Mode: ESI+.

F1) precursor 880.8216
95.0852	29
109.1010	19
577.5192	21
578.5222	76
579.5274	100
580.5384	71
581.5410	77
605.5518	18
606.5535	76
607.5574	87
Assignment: Best ion formula, uncertain: C55H108NO6+. What was isolated is the M+2 isotope of that ion. Retention time: 71.8 min.

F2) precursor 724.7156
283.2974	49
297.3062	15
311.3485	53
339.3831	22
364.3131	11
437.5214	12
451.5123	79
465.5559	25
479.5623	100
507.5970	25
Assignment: Best ion formula, uncertain: C46H94NO4+. A better scan would help confirm this. Retention time: 71.9 min.

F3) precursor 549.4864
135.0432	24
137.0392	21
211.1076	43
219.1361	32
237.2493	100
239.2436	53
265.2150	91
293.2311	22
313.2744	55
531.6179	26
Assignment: Best ion formula, uncertain: C35H65O4+. Retention time: 71.7 min.

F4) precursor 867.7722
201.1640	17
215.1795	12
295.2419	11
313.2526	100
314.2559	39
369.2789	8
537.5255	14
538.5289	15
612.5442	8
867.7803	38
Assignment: Not annotated. Retention time: 71.7 min.

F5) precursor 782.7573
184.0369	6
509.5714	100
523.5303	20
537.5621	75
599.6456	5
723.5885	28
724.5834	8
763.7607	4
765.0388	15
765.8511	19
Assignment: Composition C49H100NO5+; not identified further. A better scan would help confirm this. Retention time: 71.7 min.

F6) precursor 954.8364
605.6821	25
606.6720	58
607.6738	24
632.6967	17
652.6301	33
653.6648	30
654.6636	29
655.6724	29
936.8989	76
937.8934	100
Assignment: Composition C61H110NO6+; not identified further. What was isolated is the M+2 isotope of that ion. Retention time: 71.4 min.

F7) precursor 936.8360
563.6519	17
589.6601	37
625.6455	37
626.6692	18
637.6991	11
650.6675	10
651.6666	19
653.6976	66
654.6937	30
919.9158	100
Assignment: Best ion formula, uncertain: C61H110NO5+. A better scan would help confirm this. Retention time: 71.8 min.

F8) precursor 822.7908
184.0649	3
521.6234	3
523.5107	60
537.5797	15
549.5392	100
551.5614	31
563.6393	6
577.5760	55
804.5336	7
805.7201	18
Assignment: Best ion formula, uncertain: C52H104NO5+. A better scan would help confirm this. Retention time: 72.1 min.

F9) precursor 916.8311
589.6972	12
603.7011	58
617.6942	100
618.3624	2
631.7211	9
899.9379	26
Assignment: Best ion formula, uncertain: C58H110NO6+. Retention time: 71.6 min.
Fragment ions: 617.6942 C44H89+

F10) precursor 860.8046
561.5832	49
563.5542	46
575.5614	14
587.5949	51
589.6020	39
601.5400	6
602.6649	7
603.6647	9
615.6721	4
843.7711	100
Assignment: Best ion formula, uncertain: C55H106NO5+. Retention time: 71.8 min.

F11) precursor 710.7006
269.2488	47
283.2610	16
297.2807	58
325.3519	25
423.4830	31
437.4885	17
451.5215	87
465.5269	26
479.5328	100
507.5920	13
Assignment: Best ion formula, uncertain: C45H92NO4+. Retention time: 71.5 min.

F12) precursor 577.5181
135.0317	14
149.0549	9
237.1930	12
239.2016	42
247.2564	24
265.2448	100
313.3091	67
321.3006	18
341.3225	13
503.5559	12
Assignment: Composition C37H69O4+; not identified further. A better scan would help confirm this. Retention time: 71.4 min.

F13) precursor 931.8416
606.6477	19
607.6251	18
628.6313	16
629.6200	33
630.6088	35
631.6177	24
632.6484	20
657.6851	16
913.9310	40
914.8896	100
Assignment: Best ion formula, uncertain: C58H111N2O6+. Another ion of the same compound would help confirm this. Retention time: 71.6 min.

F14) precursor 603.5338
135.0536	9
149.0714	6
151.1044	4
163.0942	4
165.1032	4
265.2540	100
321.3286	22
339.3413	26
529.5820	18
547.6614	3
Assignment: Best ion formula, uncertain: C39H71O4+. Retention time: 71.9 min.

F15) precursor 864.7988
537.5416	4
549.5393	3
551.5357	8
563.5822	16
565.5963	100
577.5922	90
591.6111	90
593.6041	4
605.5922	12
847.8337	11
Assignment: Best ion formula, uncertain: C54H106NO6+. A better scan would help confirm this. Retention time: 71.4 min.

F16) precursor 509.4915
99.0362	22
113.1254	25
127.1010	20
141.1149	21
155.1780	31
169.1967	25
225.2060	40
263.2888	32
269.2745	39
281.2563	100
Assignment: Best ion formula, uncertain: C33H65O3+. A better scan would help confirm this. Some main peaks are unassigned, so the spectrum may be mixed. Retention time: 71.7 min.

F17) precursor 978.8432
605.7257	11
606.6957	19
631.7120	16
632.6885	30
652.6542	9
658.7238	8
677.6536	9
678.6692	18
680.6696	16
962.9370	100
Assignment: Composition C63H112NO6+; not identified further. A better scan would help confirm this. Retention time: 71.4 min.

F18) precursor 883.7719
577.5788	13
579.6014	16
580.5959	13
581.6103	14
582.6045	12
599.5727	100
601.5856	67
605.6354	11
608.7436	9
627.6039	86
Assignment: Likely formula C55H104O6 ([M+Na]+, ion C55H104NaO6+). Likely class: Glycerolipids. A better scan would help confirm this. Retention time: 72.0 min.
Fragment ions: 627.6039 C41H80NaO2+; 599.5727 C39H76NaO2+; 580.5959 C42H76+•

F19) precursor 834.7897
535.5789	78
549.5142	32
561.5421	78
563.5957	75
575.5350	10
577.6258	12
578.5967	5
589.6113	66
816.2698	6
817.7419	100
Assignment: Best ion formula, uncertain: C53H104NO5+. Retention time: 71.7 min.

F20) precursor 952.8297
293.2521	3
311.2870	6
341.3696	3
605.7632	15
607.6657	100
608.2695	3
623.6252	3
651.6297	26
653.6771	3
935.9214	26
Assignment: Composition C61H110NO6+; not identified further. A better scan would help confirm this. Retention time: 71.6 min.

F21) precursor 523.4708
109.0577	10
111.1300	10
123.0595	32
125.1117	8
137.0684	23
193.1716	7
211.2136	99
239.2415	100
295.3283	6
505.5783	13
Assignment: Composition C33H63O4+; not identified further. A better scan would help confirm this. Some main peaks are unassigned, so the spectrum may be mixed. Retention time: 71.7 min.

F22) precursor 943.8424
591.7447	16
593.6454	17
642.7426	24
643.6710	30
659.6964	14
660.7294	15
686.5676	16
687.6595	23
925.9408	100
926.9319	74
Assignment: Best ion formula, uncertain: C59H111N2O6+. Another ion of the same compound would help confirm this. Retention time: 71.3 min.

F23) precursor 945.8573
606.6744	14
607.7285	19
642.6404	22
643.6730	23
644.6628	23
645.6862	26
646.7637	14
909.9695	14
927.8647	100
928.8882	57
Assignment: Best ion formula, uncertain: C59H113N2O6+. Another ion of the same compound would help confirm this. Retention time: 71.9 min.

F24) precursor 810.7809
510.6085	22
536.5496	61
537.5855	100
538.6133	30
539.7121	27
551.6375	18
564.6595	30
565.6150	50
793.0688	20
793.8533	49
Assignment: Best ion formula, uncertain: C51H102NO5+. What was isolated is the M+2 isotope of that ion. Retention time: 71.8 min.

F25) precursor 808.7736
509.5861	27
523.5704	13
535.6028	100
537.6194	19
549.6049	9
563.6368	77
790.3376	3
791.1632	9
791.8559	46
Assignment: Best ion formula, uncertain: C51H102NO5+. A better scan would help confirm this. Retention time: 71.6 min.

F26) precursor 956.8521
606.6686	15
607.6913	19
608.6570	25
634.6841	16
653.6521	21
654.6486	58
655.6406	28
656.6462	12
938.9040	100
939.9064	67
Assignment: Best ion formula, uncertain: C61H112NO6+. What was isolated is the M+2 isotope of that ion. Retention time: 71.8 min.

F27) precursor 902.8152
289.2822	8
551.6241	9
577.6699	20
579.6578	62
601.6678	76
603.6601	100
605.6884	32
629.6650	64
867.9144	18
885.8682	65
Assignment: Composition C57H108NO6+; not identified further. Retention time: 71.6 min.

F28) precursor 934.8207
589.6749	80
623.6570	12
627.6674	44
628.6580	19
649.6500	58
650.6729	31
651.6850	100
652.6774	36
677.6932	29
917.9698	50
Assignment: Best ion formula, uncertain: C61H108NO5+. Retention time: 71.5 min.

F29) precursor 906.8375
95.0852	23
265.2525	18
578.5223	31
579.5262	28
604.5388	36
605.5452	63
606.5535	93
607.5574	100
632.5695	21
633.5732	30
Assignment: Composition C57H110NO6+; not identified further. What was isolated is the M+2 isotope of that ion. Retention time: 71.8 min.

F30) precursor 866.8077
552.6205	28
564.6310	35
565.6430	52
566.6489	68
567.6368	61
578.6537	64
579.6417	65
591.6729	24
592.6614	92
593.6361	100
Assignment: Best ion formula, uncertain: C54H106NO6+. What was isolated is the M+2 isotope of that ion. Retention time: 71.5 min.

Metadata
Source: Homo sapiens
Mass spectrometer: LTQ Orbitrap Velos
Preparation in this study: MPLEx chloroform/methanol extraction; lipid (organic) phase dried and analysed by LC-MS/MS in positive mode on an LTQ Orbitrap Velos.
Time: 3 hours
Treatment: icMERS-CoV infection
Material: Calu-3 2B4 cells
Method: lipidomics, positive mode
Title: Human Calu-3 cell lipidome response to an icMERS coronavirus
